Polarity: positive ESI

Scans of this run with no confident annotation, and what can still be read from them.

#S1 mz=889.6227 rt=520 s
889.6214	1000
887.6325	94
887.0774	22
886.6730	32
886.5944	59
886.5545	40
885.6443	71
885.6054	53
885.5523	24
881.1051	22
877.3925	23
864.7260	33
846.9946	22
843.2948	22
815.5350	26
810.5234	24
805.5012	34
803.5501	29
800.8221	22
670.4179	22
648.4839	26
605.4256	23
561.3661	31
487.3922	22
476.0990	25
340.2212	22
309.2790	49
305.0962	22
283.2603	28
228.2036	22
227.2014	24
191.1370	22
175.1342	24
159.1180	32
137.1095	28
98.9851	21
Ion formula probably C46H90NaO14+. This scan alone may not settle the call.

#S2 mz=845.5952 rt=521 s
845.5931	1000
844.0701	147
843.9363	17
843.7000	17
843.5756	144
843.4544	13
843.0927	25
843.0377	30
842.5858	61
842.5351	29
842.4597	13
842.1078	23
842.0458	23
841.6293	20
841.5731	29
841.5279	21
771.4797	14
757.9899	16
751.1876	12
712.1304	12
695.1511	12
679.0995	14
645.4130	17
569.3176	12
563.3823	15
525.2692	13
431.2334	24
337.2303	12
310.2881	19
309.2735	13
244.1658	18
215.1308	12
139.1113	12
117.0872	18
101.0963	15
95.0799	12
Ion formula probably C44H86NaO13+. This scan alone may not settle the call.

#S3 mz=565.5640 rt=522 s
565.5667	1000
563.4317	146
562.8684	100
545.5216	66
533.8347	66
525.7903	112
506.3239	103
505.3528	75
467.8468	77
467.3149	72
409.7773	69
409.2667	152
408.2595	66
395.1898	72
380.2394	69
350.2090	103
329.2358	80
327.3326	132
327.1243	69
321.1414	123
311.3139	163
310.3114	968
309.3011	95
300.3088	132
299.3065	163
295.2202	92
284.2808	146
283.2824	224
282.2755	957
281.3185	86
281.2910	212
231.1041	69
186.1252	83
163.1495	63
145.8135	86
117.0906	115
Ion formula probably C36H73N2O2+. This scan alone may not settle the call. Much of the strong signal is not assigned to this ion.

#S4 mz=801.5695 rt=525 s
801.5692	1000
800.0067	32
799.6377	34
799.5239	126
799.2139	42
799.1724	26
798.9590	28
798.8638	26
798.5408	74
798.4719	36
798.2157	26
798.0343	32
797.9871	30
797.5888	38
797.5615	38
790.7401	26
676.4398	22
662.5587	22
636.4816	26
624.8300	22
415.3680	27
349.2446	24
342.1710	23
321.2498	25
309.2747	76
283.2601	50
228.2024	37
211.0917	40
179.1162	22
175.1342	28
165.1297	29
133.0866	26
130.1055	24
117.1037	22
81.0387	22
Ion formula probably C42H82NaO12+. This scan alone may not settle the call.

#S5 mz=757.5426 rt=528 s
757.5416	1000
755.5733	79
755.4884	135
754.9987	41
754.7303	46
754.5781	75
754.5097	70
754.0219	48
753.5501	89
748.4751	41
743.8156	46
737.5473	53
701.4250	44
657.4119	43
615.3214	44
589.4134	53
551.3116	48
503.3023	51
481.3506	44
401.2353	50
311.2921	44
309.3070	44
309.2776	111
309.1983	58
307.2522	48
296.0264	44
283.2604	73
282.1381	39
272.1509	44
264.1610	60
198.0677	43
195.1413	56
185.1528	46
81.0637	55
Ion formula probably C40H78NaO11+. Another ion of the same compound would help confirm this.

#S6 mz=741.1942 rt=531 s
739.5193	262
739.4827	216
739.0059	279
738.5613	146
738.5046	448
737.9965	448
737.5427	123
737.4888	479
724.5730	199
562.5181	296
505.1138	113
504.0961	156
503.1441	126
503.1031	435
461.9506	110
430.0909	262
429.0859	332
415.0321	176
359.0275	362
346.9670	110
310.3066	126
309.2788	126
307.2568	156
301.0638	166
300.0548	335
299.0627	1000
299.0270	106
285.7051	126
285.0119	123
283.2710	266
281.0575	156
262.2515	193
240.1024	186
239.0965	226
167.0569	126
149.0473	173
Likely siloxane background ion. This scan alone may not settle the call. (p = 0.93)

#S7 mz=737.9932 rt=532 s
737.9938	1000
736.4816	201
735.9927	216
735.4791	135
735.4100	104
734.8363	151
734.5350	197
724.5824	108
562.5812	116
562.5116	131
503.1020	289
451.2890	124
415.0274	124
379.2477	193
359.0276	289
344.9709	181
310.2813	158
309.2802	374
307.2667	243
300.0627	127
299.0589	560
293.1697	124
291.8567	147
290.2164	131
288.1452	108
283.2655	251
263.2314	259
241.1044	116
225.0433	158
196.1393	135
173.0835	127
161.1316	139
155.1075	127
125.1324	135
Small ions: 161.1316 C12H17+, 125.1324 C9H17+.

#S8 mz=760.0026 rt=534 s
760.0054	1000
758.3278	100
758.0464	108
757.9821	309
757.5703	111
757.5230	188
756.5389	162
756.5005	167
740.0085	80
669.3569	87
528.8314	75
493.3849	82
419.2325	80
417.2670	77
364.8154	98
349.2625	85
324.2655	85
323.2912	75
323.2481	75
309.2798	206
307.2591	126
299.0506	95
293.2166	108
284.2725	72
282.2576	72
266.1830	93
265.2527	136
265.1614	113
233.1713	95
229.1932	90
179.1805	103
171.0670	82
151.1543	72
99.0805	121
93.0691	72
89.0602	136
Small ions: 99.0805 C6H11O+, 93.0691 C7H9+, 89.0602 C4H9O2+. Commonly read as 89.0602 (polyethylene glycol unit), though other structures fit.

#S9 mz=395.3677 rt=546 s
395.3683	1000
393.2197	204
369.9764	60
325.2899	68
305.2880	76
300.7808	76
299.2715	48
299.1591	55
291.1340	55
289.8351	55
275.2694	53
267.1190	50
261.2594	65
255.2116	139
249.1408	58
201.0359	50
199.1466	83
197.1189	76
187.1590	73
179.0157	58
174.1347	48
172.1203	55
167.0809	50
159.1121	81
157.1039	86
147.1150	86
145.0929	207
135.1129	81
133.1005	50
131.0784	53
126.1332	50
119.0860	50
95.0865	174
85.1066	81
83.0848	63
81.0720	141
The ion is C29H47+. This scan alone may not settle the call.

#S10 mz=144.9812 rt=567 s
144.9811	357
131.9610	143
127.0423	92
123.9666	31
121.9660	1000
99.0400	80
Likely inorganic or metal-containing ion. (p = 0.80)

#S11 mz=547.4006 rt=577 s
545.3786	44
545.2321	35
544.3810	42
503.5156	38
461.2947	37
455.8721	31
439.8614	31
436.2773	33
435.2762	83
390.7438	52
380.1188	37
337.0139	31
323.1480	123 C17H23O6+
312.0321	35
306.1401	240
305.1385	1000 C17H21O5+
303.1664	35
297.1458	48
290.8108	46
264.1693	46
261.1089	46
251.1302	44
249.1461	42
245.1141	35
237.1152	56
217.1039	38
211.0242	58 C9H7O6+
210.0816	63
193.0115	458
192.9492	35
158.1066	50
137.0602	37
121.0572	46
113.1342	144
109.0644	63 C7H9O+
87.0537	50
The ion is C33H55O6+. This scan alone may not settle the call. (p = 0.95).
Ranked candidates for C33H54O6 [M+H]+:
  Tris(2-ethylhexyl)trimellitate, CCCCC(CC)COC(=O)c1ccc(C(=O)OCC(CC)CCCC)c(C(=O)OCC(CC)CCCC)c1, p=0.17
  trioctyl benzene-1,2,4-tricarboxylate, CCCCCCCCOC(=O)c1ccc(C(=O)OCCCCCCCC)c(C(=O)OCCCCCCCC)c1, p=0.10
  not listed, p=0.73

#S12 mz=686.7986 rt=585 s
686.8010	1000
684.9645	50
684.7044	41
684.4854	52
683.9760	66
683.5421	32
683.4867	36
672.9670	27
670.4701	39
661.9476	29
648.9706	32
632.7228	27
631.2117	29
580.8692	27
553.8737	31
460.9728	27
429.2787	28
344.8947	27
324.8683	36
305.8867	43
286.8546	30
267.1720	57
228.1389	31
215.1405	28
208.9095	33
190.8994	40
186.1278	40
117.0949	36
Likely inorganic or metal-containing ion. (p = 0.65)

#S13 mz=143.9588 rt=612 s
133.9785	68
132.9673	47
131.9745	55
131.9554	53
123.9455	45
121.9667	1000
Likely inorganic or metal-containing ion. This scan alone may not settle the call. (p = 0.78)

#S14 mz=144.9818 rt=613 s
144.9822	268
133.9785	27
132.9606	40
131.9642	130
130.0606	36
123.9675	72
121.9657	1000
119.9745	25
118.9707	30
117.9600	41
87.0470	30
Likely inorganic or metal-containing ion. (p = 0.80)

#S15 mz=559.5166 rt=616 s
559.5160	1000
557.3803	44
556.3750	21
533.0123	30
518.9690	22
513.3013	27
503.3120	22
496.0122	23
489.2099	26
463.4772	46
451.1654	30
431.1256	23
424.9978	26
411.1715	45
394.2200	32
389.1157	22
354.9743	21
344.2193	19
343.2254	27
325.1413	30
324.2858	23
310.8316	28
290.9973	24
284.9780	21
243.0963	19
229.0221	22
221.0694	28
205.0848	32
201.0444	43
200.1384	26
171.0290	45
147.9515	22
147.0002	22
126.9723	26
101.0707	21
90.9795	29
Ion formula probably C34H68N2NaO2+. Another ion of the same compound would help confirm this.

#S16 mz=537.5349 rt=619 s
537.5344	987 C34H69N2O2+ (precursor)
535.3705	56
535.3141	50
495.0082	31
494.0059	30
489.8027	52
473.2857	39
451.1570	31
391.9318	33
385.8690	33
384.1627	39
372.9847	34
369.1238	30
326.1622	39
318.7960	31
312.9344	30
312.1370	33
309.1434	42
300.3036	88
299.3062	520 C18H39N2O+
284.2923	33
283.2839	214
282.2787	1000 C18H36NO+
281.2936	239 C18H37N2+
272.9443	31
268.9558	50
268.1538	33
261.0273	30
234.9751	30
217.0954	30
203.0553	66
203.0042	41
199.0620	36
189.8790	39
132.9854	39
80.9515	34
Likely formula C34H68N2O2 ([M+H]+, ion C34H69N2O2+). This scan alone may not settle the call. (p = 0.80).
Ranked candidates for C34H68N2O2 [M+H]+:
  N-[2-(hexadecanoylamino)ethyl]hexadecanamide, CCCCCCCCCCCCCCCC(=O)NCCNC(=O)CCCCCCCCCCCCCCC, p=0.31
  2-hexyl-N-[2-(2-hexyldecanoylamino)ethyl]decanamide, CCCCCCCCC(CCCCCC)C(=O)NCCNC(=O)C(CCCCCC)CCCCCCCC, p=0.04
  not listed, p=0.65
